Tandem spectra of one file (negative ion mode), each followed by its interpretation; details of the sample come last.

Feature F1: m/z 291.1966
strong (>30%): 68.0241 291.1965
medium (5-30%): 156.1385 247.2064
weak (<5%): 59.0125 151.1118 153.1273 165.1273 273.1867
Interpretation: Best ion formula, uncertain: C18H27O3-. CE 27.5.

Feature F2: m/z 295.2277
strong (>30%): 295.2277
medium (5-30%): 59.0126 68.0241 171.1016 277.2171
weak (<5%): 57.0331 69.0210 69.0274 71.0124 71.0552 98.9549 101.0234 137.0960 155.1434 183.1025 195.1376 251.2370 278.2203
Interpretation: Composition C18H31O3-; not identified further. CE 27.5.

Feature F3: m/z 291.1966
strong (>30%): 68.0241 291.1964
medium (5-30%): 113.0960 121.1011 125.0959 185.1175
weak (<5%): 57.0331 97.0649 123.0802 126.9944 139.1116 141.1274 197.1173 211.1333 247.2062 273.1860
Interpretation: Best ion formula, uncertain: C18H27O3-. This spectrum alone may not be enough to confirm it. CE 27.5.

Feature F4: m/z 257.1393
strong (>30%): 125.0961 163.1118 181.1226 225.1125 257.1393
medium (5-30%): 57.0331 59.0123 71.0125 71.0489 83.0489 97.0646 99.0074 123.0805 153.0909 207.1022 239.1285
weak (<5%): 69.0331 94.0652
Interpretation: Best ion formula, uncertain: C13H21O5-. This spectrum alone may not be enough to confirm it. CE 27.5.

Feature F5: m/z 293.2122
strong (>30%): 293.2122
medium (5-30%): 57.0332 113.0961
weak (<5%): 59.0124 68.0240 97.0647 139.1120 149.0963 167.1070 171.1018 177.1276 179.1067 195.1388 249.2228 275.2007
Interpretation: Best ion formula, uncertain: C18H29O3-. This spectrum alone may not be enough to confirm it. CE 27.5.

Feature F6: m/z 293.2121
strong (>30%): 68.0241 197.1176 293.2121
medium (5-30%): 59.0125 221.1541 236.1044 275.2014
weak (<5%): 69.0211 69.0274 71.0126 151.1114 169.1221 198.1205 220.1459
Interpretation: Composition C18H29O3-; not identified further. CE 27.5.

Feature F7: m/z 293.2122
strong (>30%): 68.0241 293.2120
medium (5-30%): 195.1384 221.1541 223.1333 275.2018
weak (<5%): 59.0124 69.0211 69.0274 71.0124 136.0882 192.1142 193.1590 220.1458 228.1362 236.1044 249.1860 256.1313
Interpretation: Best ion formula, uncertain: C18H29O3-. This spectrum alone may not be enough to confirm it. Estimated probability 0.72. CE 27.5.
Peak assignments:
193.1590: C13H21O-
195.1384: C12H19O2- loss of C6H10O
221.1541: C14H21O2- loss of C4H8O
223.1333: C13H19O3- loss of C5H10
249.1860: C16H25O2- loss of C2H4O
275.2018: C18H27O2- loss of H2O
293.2120: C18H29O3- precursor

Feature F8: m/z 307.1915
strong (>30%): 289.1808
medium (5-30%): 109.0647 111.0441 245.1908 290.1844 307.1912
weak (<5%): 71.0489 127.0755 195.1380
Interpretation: Losses from the precursor: H2O to 289.1808. Formula candidates: C18H27O4- (score 0.95, explains 32%). The first would be C18H28O4 as [M-H]-. Under C18H27O4-: assigned ions: 289.1808 C18H25O3-, 245.1908 C17H25O-. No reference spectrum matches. CE 27.5.

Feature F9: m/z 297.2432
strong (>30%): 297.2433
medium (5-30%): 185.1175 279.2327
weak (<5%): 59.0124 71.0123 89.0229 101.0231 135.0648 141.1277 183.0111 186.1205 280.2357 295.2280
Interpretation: Best ion formula, uncertain: C18H33O3-. This spectrum alone may not be enough to confirm it. Estimated probability 0.79. CE 27.5.
Peak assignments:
185.1175: C10H17O3-
279.2327: C18H31O2- loss of H2O
297.2433: C18H33O3- precursor

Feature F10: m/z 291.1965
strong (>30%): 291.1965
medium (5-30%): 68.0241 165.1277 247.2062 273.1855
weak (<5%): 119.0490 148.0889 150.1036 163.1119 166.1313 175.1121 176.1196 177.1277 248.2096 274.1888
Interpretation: Best ion formula, uncertain: C18H27O3-. This spectrum alone may not be enough to confirm it. Estimated probability 0.79. CE 27.5.
Peak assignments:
165.1277: C11H17O-
247.2062: C17H27O- loss of CO2
273.1855: C18H25O2- loss of H2O
291.1965: C18H27O3- precursor

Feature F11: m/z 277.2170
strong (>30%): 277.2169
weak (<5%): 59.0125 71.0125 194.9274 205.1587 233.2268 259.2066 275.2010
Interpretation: Losses from the precursor: H2O to 259.2066, CO2 to 233.2268. No confident formula. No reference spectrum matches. CE 27.5.

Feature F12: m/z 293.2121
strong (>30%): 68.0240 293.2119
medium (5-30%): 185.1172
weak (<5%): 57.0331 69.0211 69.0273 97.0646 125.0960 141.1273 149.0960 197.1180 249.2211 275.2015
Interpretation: Composition C18H29O3-; not identified further. CE 27.5.

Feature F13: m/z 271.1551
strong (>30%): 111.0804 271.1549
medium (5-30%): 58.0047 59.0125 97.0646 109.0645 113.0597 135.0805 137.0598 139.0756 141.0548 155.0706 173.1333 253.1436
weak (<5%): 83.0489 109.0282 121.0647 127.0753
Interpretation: Best ion formula, uncertain: C14H23O5-. This spectrum alone may not be enough to confirm it. CE 27.5.

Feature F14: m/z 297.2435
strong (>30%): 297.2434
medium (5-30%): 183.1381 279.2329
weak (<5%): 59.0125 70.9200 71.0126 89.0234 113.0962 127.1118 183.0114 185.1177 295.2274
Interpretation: Best ion formula, uncertain: C18H33O3-. This spectrum alone may not be enough to confirm it. CE 27.5.

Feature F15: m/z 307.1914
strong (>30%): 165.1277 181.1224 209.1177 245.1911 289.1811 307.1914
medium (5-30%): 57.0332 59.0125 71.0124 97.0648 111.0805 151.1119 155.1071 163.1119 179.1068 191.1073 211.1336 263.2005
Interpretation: Losses from the precursor: H2O to 289.1811. No confident formula. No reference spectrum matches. CE 27.5.

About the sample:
Study organism: Vachellia farnesiana
Instrument: Q Exactive
Study: Reference metabolome of Vachellia farnesiana, several tissues, redundant spectra removed
